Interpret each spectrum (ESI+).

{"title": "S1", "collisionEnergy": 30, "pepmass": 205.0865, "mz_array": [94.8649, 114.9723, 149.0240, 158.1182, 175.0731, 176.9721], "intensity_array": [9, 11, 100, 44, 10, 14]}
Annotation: Best ion formula, uncertain: C12H13O3+. Retention time: 1.2 min.
Peak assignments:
149.0240 = C8H5O3+ loss of C4H8

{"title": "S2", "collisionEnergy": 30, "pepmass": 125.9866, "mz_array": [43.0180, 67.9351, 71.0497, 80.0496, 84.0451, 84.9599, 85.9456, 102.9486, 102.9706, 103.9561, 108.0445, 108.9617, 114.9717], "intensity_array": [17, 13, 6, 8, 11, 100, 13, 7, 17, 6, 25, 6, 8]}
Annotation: Reads as inorganic or metal-containing ion. Retention time: 1.2 min.

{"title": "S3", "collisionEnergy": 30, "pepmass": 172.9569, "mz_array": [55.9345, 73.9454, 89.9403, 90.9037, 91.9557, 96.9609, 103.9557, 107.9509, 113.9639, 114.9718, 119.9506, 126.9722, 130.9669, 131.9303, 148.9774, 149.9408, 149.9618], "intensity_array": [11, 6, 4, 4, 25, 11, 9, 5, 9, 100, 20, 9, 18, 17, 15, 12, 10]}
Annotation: Reads as inorganic or metal-containing ion. The spectrum may be mixed. Retention time: 1.2 min.

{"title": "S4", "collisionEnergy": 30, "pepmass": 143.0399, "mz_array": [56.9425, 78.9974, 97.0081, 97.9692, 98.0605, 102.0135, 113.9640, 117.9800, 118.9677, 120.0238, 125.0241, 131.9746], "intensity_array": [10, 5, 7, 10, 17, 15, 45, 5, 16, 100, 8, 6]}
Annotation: Fragments with one fitting formula: 98.0605 C5H8NO+. The spectrum may be mixed. Retention time: 1.2 min.

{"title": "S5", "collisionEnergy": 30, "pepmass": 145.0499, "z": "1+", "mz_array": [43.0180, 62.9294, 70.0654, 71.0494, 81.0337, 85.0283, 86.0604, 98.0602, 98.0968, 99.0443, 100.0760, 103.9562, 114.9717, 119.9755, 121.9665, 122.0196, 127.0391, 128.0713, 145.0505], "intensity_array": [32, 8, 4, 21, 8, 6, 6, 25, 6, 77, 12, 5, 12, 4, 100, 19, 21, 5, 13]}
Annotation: The ion is C6H9O4+. The spectrum may be mixed. Retention time: 1.2 min.

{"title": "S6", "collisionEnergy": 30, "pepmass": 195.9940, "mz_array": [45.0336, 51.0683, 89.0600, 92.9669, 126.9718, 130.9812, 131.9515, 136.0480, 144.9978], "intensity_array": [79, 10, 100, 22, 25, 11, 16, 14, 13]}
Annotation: Reads as inorganic or metal-containing ion. This scan alone may not settle the call. Retention time: 1.2 min.

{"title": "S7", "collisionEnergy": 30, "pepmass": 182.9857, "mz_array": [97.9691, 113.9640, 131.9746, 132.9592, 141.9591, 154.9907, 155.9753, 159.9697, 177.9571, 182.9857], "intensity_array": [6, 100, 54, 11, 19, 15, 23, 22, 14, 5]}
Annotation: Reads as inorganic or metal-containing ion. Retention time: 1.2 min.

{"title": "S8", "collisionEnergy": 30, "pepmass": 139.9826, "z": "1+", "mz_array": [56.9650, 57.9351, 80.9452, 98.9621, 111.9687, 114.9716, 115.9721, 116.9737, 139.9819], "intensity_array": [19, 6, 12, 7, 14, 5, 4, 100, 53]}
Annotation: Reads as inorganic or metal-containing ion. The spectrum may be mixed. Retention time: 1.2 min.

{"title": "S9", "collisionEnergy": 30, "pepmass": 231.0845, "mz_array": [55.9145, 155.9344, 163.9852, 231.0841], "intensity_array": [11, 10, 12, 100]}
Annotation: Best ion formula, uncertain: C8H16NaO6+. This ion alone may not settle the call. Retention time: 1.2 min.

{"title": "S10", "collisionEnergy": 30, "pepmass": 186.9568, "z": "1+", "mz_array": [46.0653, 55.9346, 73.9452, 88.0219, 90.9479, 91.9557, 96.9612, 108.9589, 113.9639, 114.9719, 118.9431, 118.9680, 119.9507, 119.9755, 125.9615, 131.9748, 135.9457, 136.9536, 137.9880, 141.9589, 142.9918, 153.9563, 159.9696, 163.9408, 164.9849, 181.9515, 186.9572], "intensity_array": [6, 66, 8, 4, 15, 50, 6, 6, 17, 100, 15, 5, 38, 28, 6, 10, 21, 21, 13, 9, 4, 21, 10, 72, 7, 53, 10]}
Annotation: Reads as inorganic or metal-containing ion. Retention time: 1.2 min.

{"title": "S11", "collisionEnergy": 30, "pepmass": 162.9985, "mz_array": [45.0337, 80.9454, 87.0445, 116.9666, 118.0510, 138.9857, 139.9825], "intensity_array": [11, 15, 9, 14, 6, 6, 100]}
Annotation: Reads as inorganic or metal-containing ion. Retention time: 1.2 min.

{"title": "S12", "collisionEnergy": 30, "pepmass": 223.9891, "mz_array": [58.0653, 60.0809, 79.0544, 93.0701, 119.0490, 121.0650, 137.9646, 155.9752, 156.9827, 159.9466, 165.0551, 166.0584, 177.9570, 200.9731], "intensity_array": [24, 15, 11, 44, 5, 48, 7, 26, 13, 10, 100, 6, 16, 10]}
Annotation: Unassigned. The spectrum may be mixed. Retention time: 1.2 min.

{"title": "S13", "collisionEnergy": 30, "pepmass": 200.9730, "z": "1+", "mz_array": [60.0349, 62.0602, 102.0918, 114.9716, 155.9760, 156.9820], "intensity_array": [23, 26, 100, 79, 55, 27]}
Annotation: Reads as inorganic or metal-containing ion. Retention time: 1.2 min.

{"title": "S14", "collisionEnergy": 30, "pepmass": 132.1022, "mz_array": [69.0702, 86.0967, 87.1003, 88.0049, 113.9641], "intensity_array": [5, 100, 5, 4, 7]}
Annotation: Likely Leucine, CC(C)CC(N)C(=O)O or a close isomer (C6H13NO2, [M+H]+). The spectrum may be mixed. Retention time: 1.2 min.
Chance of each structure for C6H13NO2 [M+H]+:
Leucine, CC(C)CC(N)C(=O)O (0.80)
something else (0.20)
Peak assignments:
69.0702 = C5H9+ loss of CH5NO2
86.0967 = C5H12N+ loss of CH2O2

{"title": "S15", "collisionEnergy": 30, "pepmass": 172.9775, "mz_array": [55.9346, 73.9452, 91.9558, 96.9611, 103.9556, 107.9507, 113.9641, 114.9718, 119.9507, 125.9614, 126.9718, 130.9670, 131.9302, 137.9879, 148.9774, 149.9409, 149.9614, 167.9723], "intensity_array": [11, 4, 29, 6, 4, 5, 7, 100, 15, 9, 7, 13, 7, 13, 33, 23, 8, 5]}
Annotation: Reads as inorganic or metal-containing ion. Retention time: 1.2 min.

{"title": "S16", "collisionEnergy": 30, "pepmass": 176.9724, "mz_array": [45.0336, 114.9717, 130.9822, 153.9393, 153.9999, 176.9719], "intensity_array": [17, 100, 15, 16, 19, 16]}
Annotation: Reads as inorganic or metal-containing ion. Retention time: 1.2 min.

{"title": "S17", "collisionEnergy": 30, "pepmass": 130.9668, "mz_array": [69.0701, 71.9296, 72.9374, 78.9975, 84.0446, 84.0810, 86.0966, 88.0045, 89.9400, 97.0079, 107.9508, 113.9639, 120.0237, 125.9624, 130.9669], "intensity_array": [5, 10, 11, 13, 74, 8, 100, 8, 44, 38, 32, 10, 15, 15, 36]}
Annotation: Likely iron adduct ion: FeC2H5NO2+. This scan alone may not settle the call. Retention time: 1.2 min.

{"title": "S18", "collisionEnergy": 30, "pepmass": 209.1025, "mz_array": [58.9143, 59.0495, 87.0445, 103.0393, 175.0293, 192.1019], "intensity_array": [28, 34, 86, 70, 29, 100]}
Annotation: Best ion formula, uncertain: C8H17O6+. Retention time: 1.2 min.
Peak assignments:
59.0495 = C3H7O+ loss of C5H10O5
87.0445 = C4H7O2+ loss of C4H10O4
103.0393 = C4H7O3+ loss of C4H10O3

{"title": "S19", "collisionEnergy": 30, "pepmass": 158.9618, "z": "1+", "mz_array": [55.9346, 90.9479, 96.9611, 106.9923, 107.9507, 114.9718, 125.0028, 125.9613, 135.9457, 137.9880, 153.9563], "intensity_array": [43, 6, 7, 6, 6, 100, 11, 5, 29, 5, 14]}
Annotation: Reads as inorganic or metal-containing ion. Retention time: 1.2 min.

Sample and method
Mass spectrometer: Thermo Orbitrap Exploris 120
Sample: group: thermophile; material: sterilized milk culture; method: positive ion mode; strain: isolate FR1; treatment: thermophilic isolate inoculated, 55 C for 48 hours; chromatography: Reversed phase; ACQUITY UPLC HSS T3 (150 x 2.1mm,1.8um)
Project: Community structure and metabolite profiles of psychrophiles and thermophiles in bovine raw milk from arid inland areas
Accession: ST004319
